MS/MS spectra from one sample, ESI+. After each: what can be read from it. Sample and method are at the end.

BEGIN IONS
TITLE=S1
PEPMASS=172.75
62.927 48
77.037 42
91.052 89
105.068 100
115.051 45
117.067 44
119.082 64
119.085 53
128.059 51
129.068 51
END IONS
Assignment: No confident formula. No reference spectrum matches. Eluted at 1713 s.

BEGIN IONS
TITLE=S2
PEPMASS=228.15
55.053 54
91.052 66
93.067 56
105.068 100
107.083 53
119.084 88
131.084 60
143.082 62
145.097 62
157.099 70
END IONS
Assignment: No confident formula. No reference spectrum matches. Eluted at 1713 s.

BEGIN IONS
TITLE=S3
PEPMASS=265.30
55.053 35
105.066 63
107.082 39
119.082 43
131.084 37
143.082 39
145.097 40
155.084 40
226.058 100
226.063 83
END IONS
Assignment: No confident formula. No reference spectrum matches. Eluted at 1713 s.

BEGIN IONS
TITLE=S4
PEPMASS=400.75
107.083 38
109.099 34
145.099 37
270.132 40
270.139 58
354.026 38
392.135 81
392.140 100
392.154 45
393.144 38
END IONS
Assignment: No confident formula. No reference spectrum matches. Eluted at 1713 s.

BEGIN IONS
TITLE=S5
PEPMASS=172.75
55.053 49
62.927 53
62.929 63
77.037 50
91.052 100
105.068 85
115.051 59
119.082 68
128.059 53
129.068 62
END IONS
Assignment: No confident formula. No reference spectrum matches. Eluted at 1713 s.

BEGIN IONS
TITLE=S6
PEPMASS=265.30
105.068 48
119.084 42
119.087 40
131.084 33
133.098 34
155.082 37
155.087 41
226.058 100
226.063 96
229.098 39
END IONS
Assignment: No confident formula. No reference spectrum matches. Eluted at 1713 s.

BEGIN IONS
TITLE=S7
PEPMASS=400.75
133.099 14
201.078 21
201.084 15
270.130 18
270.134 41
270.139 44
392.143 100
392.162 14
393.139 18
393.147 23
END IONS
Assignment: No confident formula. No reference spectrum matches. Eluted at 1714 s.

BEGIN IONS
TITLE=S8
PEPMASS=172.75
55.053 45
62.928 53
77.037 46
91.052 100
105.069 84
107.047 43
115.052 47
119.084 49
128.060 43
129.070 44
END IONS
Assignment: No confident formula. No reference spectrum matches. Eluted at 1714 s.

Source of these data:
Organism listed for the study: Water
Material: river water passive sampler extract
Method: in-house method, reversed-phase LC-HRMS
